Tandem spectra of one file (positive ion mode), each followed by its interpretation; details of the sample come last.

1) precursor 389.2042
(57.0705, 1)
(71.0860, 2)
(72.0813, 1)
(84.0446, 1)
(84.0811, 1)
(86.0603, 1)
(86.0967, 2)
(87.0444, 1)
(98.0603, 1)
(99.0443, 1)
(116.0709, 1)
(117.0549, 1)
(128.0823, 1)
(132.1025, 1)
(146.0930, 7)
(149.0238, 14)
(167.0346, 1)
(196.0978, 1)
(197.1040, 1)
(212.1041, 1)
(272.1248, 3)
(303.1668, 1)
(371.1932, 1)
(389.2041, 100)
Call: C16H29N4O7+; most likely C16H28N4O7 as [M+H]+. No structure assigned. This scan alone may not settle the call. (p = 0.86). Retention 1.1 min.
Peak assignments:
- 389.2041: C16H29N4O7+ precursor
- 371.1932: C16H27N4O6+ (H2O lost)
- 303.1668: C12H23N4O5+ (C4H6O2 lost)
- 272.1248: C11H18N3O5+
- 212.1041: C9H14N3O3+
- 197.1040: C8H13N4O2+
- 196.0978: C10H14NO3+
- 167.0346: C8H7O4+
- 149.0238: C8H5O3+
- 146.0930: C5H12N3O2+
- 132.1025: C6H14NO2+
- 128.0823: C5H10N3O+
- 117.0549: C5H9O3+
- 116.0709: C5H10NO2+
- 99.0443: C5H7O2+
- 98.0603: C5H8NO+
- 87.0444: C4H7O2+
- 86.0967: C5H12N+
- 86.0603: C4H8NO+
- 84.0811: C5H10N+
- 84.0446: C4H6NO+
- 72.0813: C4H10N+
- 71.0860: C5H11+
- 57.0705: C4H9+

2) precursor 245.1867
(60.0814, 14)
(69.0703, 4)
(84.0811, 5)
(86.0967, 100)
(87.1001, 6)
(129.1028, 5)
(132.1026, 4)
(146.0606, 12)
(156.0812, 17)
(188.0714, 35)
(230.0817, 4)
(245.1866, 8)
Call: [M+H]+ of C12H24N2O3; probably Leucylleucine, CC(C)CC(N)C(=O)NC(CC(C)C)C(=O)O or a near isomer. Likely class: Carboxylic acids and derivatives. (p = 0.73). Retention 1.7 min.
Peak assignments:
- 245.1866: C12H25N2O3+ precursor
- 132.1026: C6H14NO2+
- 129.1028: C6H13N2O+
- 86.0967: C5H12N+
- 84.0811: C5H10N+
- 69.0703: C5H9+
- 60.0814: C3H10N+

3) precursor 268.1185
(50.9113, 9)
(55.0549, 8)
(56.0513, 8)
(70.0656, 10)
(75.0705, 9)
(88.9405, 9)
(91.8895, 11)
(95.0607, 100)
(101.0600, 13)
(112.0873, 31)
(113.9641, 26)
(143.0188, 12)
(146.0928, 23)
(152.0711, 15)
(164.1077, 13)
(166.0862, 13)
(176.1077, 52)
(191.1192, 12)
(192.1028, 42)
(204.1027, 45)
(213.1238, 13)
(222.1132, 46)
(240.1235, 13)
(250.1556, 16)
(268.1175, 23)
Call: Ion formula probably C13H18NO5+. This scan alone may not settle the call. (p = 0.89). Retention 1.3 min.
Peak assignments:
- 268.1175: C13H18NO5+ precursor
- 240.1235: C12H18NO4+ (CO lost)
- 222.1132: C12H16NO3+ (CH2O2 lost)
- 204.1027: C12H14NO2+ (CH2O2 + H2O lost)
- 192.1028: C11H14NO2+ (C2H4O3 lost)
- 176.1077: C11H14NO+ (C2H4O4 lost)
- 166.0862: C9H12NO2+
- 164.1077: C10H14NO+
- 152.0711: C8H10NO2+
- 101.0600: C5H9O2+
- 70.0656: C4H8N+
- 55.0549: C4H7+

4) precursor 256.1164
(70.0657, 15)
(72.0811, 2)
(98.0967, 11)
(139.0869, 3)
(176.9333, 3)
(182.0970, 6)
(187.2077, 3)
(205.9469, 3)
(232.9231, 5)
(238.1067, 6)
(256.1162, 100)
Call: Tentatively Methyl pantothenate, COC(=O)CCNC(=O)C(O)C(C)(C)CO (C10H19NO5, [M+Na]+). Another ion of the same compound would help confirm this. (p = 0.59). Retention 1.8 min.
Peak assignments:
- 256.1162: C10H19NNaO5+ precursor
- 238.1067: C10H17NNaO4+ (H2O lost)
- 98.0967: C6H12N+
- 72.0811: C4H10N+
- 70.0657: C4H8N+

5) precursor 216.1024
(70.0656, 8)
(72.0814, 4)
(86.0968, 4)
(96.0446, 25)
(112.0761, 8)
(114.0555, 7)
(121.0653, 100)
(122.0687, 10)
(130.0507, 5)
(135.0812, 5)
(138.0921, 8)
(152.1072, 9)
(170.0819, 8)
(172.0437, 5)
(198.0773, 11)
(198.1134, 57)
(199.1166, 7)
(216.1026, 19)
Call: Ion formula probably C13H14NO2+. (p = 0.88). Retention 0.9 min.
Peak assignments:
- 216.1026: C13H14NO2+ precursor
- 135.0812: C9H11O+ (C4H3NO lost)
- 121.0653: C8H9O+ (C5H5NO lost)
- 114.0555: C5H8NO2+
- 112.0761: C6H10NO+
- 96.0446: C5H6NO+
- 70.0656: C4H8N+

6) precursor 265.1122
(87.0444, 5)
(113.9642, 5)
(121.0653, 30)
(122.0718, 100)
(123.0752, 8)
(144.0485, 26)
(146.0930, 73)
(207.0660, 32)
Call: Ion formula probably C12H17N4OS+. Likely class: Diazines. (p = 0.90). Retention 1.3 min.
Peak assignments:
- 144.0485: C6H10NOS+
- 122.0718: C6H8N3+
- 121.0653: C8H9O+

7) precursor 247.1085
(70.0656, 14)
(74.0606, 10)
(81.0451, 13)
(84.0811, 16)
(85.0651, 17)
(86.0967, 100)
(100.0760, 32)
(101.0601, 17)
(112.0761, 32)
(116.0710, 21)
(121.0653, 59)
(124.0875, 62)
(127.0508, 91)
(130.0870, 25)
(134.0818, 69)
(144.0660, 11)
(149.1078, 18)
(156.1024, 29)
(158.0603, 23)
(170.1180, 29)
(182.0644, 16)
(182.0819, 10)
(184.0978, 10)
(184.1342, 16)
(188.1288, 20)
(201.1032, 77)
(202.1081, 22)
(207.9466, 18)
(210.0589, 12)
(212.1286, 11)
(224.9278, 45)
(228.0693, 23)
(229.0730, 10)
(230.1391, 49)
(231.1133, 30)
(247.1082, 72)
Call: Ion formula probably C13H15N2O3+. Retention 1.0 min.

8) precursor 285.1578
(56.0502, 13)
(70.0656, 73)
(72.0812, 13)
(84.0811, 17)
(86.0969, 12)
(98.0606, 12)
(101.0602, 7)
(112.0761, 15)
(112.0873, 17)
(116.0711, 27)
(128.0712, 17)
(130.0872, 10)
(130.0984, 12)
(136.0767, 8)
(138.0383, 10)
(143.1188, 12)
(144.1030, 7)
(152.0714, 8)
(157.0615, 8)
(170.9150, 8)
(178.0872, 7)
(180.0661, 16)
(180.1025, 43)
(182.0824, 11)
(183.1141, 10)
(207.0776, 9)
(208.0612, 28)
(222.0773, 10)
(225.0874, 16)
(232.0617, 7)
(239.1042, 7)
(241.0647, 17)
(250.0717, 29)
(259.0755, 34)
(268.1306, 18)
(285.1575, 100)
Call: Losses from the precursor: NH3 to 268.1306. By mass alone: 157.0615 C6H9N2O3+, 152.0714 C8H10NO2+, 143.1188 C7H15N2O+, 136.0767 C8H10NO+, 130.0984 C5H12N3O+, 130.0872 C6H12NO2+, 128.0712 C6H10NO2+, 116.0711 C5H10NO2+, 112.0873 C5H10N3+, 112.0761 C6H10NO+, 101.0602 C5H9O2+, 98.0606 C5H8NO+, 86.0969 C5H12N+, 84.0811 C5H10N+, 72.0812 C4H10N+, 70.0656 C4H8N+. Commonly read as 86.0969 (leucine or isoleucine immonium), 84.0811 (lysine or pipecolate immonium), 70.0656 (proline immonium), though other structures fit. Retention 0.7 min.

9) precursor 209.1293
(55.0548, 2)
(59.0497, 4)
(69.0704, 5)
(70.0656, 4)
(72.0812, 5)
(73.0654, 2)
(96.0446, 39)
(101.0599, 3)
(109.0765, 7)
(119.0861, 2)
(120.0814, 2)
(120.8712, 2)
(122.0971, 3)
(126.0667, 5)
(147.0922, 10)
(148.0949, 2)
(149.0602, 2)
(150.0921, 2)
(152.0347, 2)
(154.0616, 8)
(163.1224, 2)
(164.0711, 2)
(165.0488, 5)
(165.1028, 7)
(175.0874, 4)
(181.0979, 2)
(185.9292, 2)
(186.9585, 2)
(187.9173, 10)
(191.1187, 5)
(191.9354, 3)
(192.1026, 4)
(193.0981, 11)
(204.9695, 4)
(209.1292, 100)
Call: Ion formula probably C11H17N2O2+. (p = 0.87). Retention 1.4 min.
Peak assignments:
- 209.1292: C11H17N2O2+ precursor
- 193.0981: C10H13N2O2+ (CH4 lost)
- 192.1026: C11H14NO2+ (NH3 lost)
- 191.1187: C11H15N2O+ (H2O lost)
- 181.0979: C9H13N2O2+ (C2H4 lost)
- 175.0874: C10H11N2O+ (CH6O lost)
- 165.1028: C9H13N2O+ (C2H4O lost)
- 164.0711: C9H10NO2+ (C2H7N lost)
- 150.0921: C9H12NO+ (C2H5NO lost)
- 149.0602: C9H9O2+ (C2H8N2 lost)
- 147.0922: C9H11N2+ (C2H6O2 lost)
- 122.0971: C8H12N+ (C3H5NO2 lost)
- 120.0814: C8H10N+ (C3H7NO2 lost)
- 119.0861: C9H11+ (C2H6N2O2 lost)
- 109.0765: C6H9N2+
- 101.0599: C5H9O2+
- 96.0446: C5H6NO+
- 73.0654: C4H9O+
- 72.0812: C4H10N+
- 70.0656: C4H8N+
- 69.0704: C5H9+
- 59.0497: C3H7O+
- 55.0548: C4H7+

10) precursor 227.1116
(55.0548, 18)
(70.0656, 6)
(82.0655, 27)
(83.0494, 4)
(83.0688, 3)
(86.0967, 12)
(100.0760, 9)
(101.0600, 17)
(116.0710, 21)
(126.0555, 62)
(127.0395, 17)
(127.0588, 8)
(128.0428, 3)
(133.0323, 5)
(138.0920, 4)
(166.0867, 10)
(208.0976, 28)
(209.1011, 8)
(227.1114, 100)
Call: C11H16NO4+; most likely C11H15NO4 as [M+H]+. No structure assigned. The selected precursor is its M+1 isotope peak. (p = 0.70). Retention 0.7 min.

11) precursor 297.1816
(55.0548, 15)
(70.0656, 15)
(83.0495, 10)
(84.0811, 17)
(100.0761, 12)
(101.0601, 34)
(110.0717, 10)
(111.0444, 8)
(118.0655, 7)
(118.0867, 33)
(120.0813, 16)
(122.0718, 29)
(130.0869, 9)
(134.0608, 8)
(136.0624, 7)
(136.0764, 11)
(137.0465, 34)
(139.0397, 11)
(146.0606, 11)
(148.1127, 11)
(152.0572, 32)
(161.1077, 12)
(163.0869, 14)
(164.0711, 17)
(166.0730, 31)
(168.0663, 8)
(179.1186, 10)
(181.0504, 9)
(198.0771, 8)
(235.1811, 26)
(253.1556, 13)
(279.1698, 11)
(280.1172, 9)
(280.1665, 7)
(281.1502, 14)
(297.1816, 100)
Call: Ion formula probably C15H25N2O4+. The call may need more than this one scan. (p = 0.62). Retention 0.4 min.
Peak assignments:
- 297.1816: C15H25N2O4+ precursor
- 281.1502: C14H21N2O4+ (CH4 lost)
- 253.1556: C13H21N2O3+ (C2H4O lost)
- 235.1811: C14H23N2O+ (CH2O3 lost)
- 198.0771: C9H12NO4+ (C6H13N lost)
- 181.0504: C9H9O4+
- 179.1186: C10H15N2O+
- 168.0663: C8H10NO3+
- 164.0711: C9H10NO2+
- 163.0869: C9H11N2O+
- 161.1077: C10H13N2+
- 148.1127: C10H14N+
- 146.0606: C9H8NO+
- 139.0397: C7H7O3+
- 136.0764: C8H10NO+
- 134.0608: C8H8NO+
- 130.0869: C6H12NO2+
- 120.0813: C8H10N+
- 118.0867: C5H12NO2+
- 118.0655: C8H8N+
- 111.0444: C6H7O2+
- 101.0601: C5H9O2+
- 100.0761: C5H10NO+
- 84.0811: C5H10N+
- 83.0495: C5H7O+
- 70.0656: C4H8N+
- 55.0548: C4H7+

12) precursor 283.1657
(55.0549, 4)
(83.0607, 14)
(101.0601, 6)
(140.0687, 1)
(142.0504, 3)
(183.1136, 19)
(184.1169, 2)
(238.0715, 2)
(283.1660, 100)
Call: Ion formula probably C14H23N2O4+. (p = 0.62). Retention 1.1 min.
Possible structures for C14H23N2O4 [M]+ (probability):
- 16% Cc1n(CCCCC(=O)O)cc[n+]1CCCCC(=O)O (in silico)
- 84% other
Peak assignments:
- 283.1660: C14H23N2O4+ precursor
- 183.1136: C9H15N2O2+
- 142.0504: C6H8NO3+
- 101.0601: C5H9O2+
- 83.0607: C4H7N2+
- 55.0549: C4H7+

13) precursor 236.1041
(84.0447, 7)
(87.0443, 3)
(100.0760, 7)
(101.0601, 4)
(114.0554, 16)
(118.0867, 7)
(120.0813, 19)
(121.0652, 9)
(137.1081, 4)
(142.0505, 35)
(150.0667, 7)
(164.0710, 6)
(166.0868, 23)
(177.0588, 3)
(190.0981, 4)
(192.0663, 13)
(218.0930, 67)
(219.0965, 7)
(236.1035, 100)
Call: C11H14N3O3+; most likely C11H13N3O3 as [M+H]+. No structure assigned. (p = 0.73). Retention 1.0 min.
Possible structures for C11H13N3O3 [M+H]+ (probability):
- 17% 4-[(2-oxo-1,3-dihydrobenzimidazol-5-yl)amino]butanoic acid, O=C(O)CCCNc1ccc2[nH]c(=O)[nH]c2c1
- 83% other
Peak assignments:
- 236.1035: C11H14N3O3+ precursor
- 218.0930: C11H12N3O2+ (H2O lost)
- 192.0663: C10H10NO3+ (CH4N2 lost)
- 190.0981: C10H12N3O+ (CH2O2 lost)
- 166.0868: C9H12NO2+ (C2H2N2O lost)
- 164.0710: C9H10NO2+ (C2H4N2O lost)
- 150.0667: C7H8N3O+ (C4H6O2 lost)
- 142.0505: C6H8NO3+ (C5H6N2 lost)
- 137.1081: C8H13N2+ (C3HNO3 lost)
- 121.0652: C8H9O+
- 120.0813: C8H10N+
- 114.0554: C5H8NO2+
- 101.0601: C5H9O2+
- 100.0760: C5H10NO+
- 87.0443: C4H7O2+
- 84.0447: C4H6NO+

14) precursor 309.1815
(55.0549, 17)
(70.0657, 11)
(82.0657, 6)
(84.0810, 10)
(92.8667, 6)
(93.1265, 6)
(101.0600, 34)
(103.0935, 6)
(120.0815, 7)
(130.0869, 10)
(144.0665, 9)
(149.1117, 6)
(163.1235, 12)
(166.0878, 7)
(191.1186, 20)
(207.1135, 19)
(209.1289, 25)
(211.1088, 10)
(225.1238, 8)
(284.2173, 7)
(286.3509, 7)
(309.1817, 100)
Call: Ion formula probably C16H25N2O4+. (p = 0.74). Retention 1.5 min.
Peak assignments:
- 309.1817: C16H25N2O4+ precursor
- 225.1238: C11H17N2O3+ (C5H8O lost)
- 211.1088: C10H15N2O3+ (C6H10O lost)
- 209.1289: C11H17N2O2+
- 207.1135: C11H15N2O2+
- 191.1186: C11H15N2O+
- 166.0878: C9H12NO2+
- 163.1235: C10H15N2+
- 144.0665: C6H10NO3+
- 130.0869: C6H12NO2+
- 120.0815: C8H10N+
- 101.0600: C5H9O2+
- 84.0810: C5H10N+
- 82.0657: C5H8N+
- 70.0657: C4H8N+
- 55.0549: C4H7+

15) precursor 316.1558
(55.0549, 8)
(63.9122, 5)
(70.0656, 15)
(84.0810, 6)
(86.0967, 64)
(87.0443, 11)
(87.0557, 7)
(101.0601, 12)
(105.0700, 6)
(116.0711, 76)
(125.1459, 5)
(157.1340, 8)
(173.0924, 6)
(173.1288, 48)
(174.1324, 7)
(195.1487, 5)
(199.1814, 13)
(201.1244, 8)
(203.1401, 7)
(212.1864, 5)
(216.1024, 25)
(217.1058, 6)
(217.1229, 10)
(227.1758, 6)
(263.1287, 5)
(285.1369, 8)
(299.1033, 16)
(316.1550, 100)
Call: Ion formula probably C18H22NO4+. This scan alone may not settle the call. (p = 0.87). Retention 1.7 min.
Peak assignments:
- 316.1550: C18H22NO4+ precursor
- 285.1369: C17H19NO3+•
- 263.1287: C15H19O4+ (C3H3N lost)
- 217.1229: C14H17O2+ (C4H5NO2 lost)
- 216.1024: C13H14NO2+
- 116.0711: C5H10NO2+
- 105.0700: C8H9+
- 101.0601: C5H9O2+
- 87.0443: C4H7O2+
- 86.0967: C5H12N+
- 84.0810: C5H10N+
- 70.0656: C4H8N+
- 55.0549: C4H7+

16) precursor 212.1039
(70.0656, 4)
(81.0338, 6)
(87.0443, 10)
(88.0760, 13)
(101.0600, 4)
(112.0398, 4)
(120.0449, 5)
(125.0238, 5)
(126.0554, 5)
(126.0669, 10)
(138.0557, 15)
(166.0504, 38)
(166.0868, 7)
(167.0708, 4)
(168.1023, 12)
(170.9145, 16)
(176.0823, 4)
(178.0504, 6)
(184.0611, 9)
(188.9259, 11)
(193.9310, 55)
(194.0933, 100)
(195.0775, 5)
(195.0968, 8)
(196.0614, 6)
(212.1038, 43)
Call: C9H14N3O3+; most likely C9H13N3O3 as [M+H]+. No structure assigned. (p = 0.83). Retention 1.0 min.
Peak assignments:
- 212.1038: C9H14N3O3+ precursor
- 195.0775: C9H11N2O3+ (NH3 lost)
- 194.0933: C9H12N3O2+ (H2O lost)
- 176.0823: C9H10N3O+ (2 H2O lost)
- 166.0504: C8H8NO3+ (CH6N2 lost)
- 138.0557: C7H8NO2+ (C2H6N2O lost)
- 126.0669: C5H8N3O+ (C4H6O2 lost)
- 126.0554: C6H8NO2+ (C3H6N2O lost)
- 125.0238: C6H5O3+ (C3H9N3 lost)
- 120.0449: C7H6NO+ (C2H8N2O2 lost)
- 112.0398: C5H6NO2+
- 101.0600: C5H9O2+
- 88.0760: C4H10NO+
- 87.0443: C4H7O2+
- 81.0338: C5H5O+
- 70.0656: C4H8N+

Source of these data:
Species: Homo sapiens
MS platform: Q Exactive
Method: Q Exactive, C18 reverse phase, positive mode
Material: feces
Treatment: vegan diet
Material form: aqueous
Extract: methanol-water (1:1)
Dataset: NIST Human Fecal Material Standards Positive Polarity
